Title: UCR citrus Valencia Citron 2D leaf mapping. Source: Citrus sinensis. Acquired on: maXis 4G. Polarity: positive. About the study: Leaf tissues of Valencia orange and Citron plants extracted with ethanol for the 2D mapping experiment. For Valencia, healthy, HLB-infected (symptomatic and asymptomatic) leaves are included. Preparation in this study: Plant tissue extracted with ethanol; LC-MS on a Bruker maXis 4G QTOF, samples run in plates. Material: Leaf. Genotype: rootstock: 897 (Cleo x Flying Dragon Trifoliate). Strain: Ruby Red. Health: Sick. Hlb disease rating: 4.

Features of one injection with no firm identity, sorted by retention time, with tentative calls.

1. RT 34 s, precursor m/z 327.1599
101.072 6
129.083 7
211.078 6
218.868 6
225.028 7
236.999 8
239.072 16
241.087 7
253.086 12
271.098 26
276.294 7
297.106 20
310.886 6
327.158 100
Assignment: Best ion formula, uncertain: C20H23O4+.

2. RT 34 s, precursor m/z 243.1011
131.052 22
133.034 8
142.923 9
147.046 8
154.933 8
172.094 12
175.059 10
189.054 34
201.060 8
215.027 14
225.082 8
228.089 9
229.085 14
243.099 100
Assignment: Best ion formula, uncertain: C15H15O3+.

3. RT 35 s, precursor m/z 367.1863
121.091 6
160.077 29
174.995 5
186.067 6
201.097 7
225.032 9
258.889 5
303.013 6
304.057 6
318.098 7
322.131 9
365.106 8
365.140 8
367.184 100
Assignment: The ion is C18H27N2O6+. A better scan would help confirm this.

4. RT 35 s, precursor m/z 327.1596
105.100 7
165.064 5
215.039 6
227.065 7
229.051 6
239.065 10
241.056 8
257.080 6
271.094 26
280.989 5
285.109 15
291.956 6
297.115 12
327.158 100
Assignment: Best ion formula, uncertain: C20H23O4+.

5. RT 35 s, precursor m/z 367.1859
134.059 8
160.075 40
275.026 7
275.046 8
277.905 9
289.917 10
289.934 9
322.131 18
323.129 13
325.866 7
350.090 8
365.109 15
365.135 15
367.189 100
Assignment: The ion is C18H27N2O6+. A better scan would help confirm this.

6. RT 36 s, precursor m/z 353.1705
117.058 8
127.073 8
134.056 11
148.077 21 C9H10NO+
160.075 91 C10H10NO+
249.939 8
258.103 9
310.118 10
310.138 13
322.125 79
330.104 8
333.860 8
351.060 9
353.172 100 precursor
Assignment: Tentatively CNCCc1c[nH]c2ccc(OC3OC(CO)C(O)C(O)C3O)cc12 or a related isomer (C17H24N2O6, [M+H]+). A better scan would help confirm this.
Chance of each structure for C17H24N2O6 [M+H]+: 0.58 CNCCc1c[nH]c2ccc(OC3OC(CO)C(O)C(O)C3O)cc12; 0.03 CNCCc1c[nH]c2cc(OC3OC(CO)C(O)C(O)C3O)ccc12 (in silico); 0.39 other

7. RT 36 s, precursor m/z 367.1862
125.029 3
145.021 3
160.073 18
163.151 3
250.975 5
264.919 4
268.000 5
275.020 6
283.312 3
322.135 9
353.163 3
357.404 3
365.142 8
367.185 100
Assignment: The ion is C18H27N2O6+. A better scan would help confirm this.

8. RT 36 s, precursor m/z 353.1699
148.077 57 C9H10NO+
149.074 6
160.076 67 C10H10NO+
161.081 11
162.961 7
191.119 17 C11H15N2O+
215.115 6
291.165 8
297.897 7
310.082 6
310.130 12 C15H20NO6+ (loss of C2H5N)
322.130 19 C16H20NO6+ (loss of CH5N)
329.178 7
353.168 100 precursor
Assignment: Tentatively CNCCc1c[nH]c2ccc(OC3OC(CO)C(O)C(O)C3O)cc12 or a related isomer (C17H24N2O6, [M+H]+).
Chance of each structure for C17H24N2O6 [M+H]+: 0.59 CNCCc1c[nH]c2ccc(OC3OC(CO)C(O)C(O)C3O)cc12; 0.03 CNCCc1c[nH]c2cc(OC3OC(CO)C(O)C(O)C3O)ccc12 (in silico); 0.38 other

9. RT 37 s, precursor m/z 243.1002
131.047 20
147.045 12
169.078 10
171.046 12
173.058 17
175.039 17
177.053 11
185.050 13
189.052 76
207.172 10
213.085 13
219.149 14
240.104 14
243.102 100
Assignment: The ion is C15H15O3+. A better scan would help confirm this.

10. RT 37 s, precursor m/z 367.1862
121.025 2 C2H5N2O4+
144.073 4
160.075 25 C10H10NO+
161.082 3 C7H13O4+
205.139 5
214.954 3
218.986 3
321.025 6
322.127 9 C16H20NO6+ (loss of C2H7N)
323.101 3
339.059 3
365.104 3
365.138 5
367.187 100 precursor
Assignment: Ion C18H27N2O6+, likely [M+H]+ of C18H26N2O6; structure open. A better scan would help confirm this.
Chance of each structure for C18H26N2O6 [M+H]+: 0.48 CN(C)CCc1c[nH]c2ccc(OC3OC(CO)C(O)C(O)C3O)cc12; 0.17 CN(C)CCc1c[nH]c2cc(OC3OC(CO)C(O)C(O)C3O)ccc12; 0.35 other

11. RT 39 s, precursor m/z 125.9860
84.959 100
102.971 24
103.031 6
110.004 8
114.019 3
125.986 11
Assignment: Reads as calcium adduct ion (CaC3H4NO2+). A better scan would help confirm this.

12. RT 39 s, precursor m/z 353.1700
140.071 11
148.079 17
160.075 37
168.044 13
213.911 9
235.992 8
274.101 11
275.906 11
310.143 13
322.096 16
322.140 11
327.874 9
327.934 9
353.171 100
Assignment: The ion is C17H25N2O6+. A better scan would help confirm this.

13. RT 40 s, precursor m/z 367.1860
109.094 1
114.848 1
115.051 1 C4H7N2O2+
160.075 21 C10H10NO+
161.079 3
215.994 1
260.987 1
277.916 2
322.127 9 C16H20NO6+ (loss of C2H7N)
324.140 2
335.906 1
356.378 1
365.134 5
367.186 100 precursor
Assignment: Ion C18H27N2O6+, likely [M+H]+ of C18H26N2O6; structure open. A better scan would help confirm this.
Chance of each structure for C18H26N2O6 [M+H]+: 0.48 CN(C)CCc1c[nH]c2ccc(OC3OC(CO)C(O)C(O)C3O)cc12; 0.17 CN(C)CCc1c[nH]c2cc(OC3OC(CO)C(O)C(O)C3O)ccc12; 0.35 other

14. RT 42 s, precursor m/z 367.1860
133.067 1
142.063 1
145.050 1
160.075 22 C10H10NO+
161.079 4
205.133 3 C12H17N2O+
296.103 1
322.125 8
323.127 1
331.707 1
337.211 1
346.870 1
365.138 2
367.185 100 precursor
Assignment: Best ion formula, uncertain: C18H27N2O6+. A better scan would help confirm this.
Chance of each structure for C18H26N2O6 [M+H]+: 0.10 CN(C)CCc1c[nH]c2ccc(OC3OC(CO)C(O)C(O)C3O)cc12; 0.90 other

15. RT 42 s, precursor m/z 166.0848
84.958 24
99.041 6
105.032 8 C7H5O+ (loss of C2H7NO)
120.079 100 C8H10N+ phenylalanine immonium
120.976 7
124.971 7
125.983 7
131.053 8
143.994 14
148.080 7
149.058 9
156.978 8
162.005 7
166.087 78 precursor
Assignment: [M+H]+ of C9H11NO2, probably Phenylalanine, NC(Cc1ccccc1)C(=O)O.
Chance of each structure for C9H11NO2 [M+H]+: 0.86 Phenylalanine, NC(Cc1ccccc1)C(=O)O; 0.14 other

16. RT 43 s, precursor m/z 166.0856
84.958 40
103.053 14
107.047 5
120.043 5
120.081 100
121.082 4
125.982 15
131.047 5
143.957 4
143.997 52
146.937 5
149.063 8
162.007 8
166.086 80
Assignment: [M+H]+ of C9H11NO2, probably Phenylalanine, NC(Cc1ccccc1)C(=O)O.

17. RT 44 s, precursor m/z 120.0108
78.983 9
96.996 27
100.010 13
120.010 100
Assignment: Best ion formula, uncertain: C3H6NO2S+. A better scan would help confirm this.

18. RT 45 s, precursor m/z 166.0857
74.951 4
84.959 15
102.969 4
120.080 100 C8H10N+ phenylalanine immonium
121.081 4
125.090 5
125.985 10
131.047 5
137.009 4
143.997 18
149.055 8
162.007 11
163.054 4
166.086 68 precursor
Assignment: [M+H]+ of C9H11NO2, probably Phenylalanine, NC(Cc1ccccc1)C(=O)O. A better scan would help confirm this.
Chance of each structure for C9H11NO2 [M+H]+: 0.84 Phenylalanine, NC(Cc1ccccc1)C(=O)O; 0.16 other

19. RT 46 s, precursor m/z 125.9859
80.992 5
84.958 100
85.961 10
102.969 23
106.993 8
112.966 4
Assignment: Reads as magnesium adduct ion (MgC3H4NOS+).

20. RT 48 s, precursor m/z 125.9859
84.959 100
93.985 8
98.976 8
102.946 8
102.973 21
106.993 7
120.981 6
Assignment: Reads as calcium adduct ion (CaC3H4NO2+).

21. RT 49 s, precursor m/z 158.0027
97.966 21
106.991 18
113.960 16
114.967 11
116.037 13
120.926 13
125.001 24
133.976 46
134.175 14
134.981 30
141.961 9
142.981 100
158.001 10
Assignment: Reads as inorganic or metal-containing ion. A better scan would help confirm this.

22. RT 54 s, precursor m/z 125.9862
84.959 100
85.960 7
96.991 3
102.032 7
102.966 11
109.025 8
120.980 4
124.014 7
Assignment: Reads as calcium adduct ion (CaC3H4NO2+).

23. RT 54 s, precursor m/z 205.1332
133.055 6
160.075 69 C10H10NO+ (loss of C2H7N)
163.938 7
164.103 6
164.981 13
175.044 8
175.988 5
176.987 7
179.019 4
190.049 7
201.058 7
205.134 100 precursor
Assignment: Best ion formula, uncertain: C12H17N2O+.

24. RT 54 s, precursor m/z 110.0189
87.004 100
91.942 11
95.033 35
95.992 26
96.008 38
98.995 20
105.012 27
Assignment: Reads as magnesium adduct ion (MgC2H7O2Na+). A better scan would help confirm this.

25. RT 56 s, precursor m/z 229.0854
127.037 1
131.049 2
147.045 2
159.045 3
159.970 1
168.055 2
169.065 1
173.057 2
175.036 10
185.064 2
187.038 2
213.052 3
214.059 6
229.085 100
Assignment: The ion is C14H13O3+.

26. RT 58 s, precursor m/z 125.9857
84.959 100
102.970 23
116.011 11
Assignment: Reads as calcium adduct ion (CaC3H4NO2+). A better scan would help confirm this.

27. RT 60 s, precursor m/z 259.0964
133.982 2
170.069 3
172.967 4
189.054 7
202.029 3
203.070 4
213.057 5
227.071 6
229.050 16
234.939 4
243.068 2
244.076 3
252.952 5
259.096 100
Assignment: The ion is C15H15O4+.

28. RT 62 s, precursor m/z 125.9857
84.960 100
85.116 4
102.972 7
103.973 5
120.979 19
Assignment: Reads as calcium adduct ion (CaC3H4NO2+).

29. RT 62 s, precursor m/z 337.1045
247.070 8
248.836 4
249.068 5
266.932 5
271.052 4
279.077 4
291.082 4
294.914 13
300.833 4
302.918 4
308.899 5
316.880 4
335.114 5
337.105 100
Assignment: Best ion formula, uncertain: C18H18NaO5+. This ion alone may not settle the call.
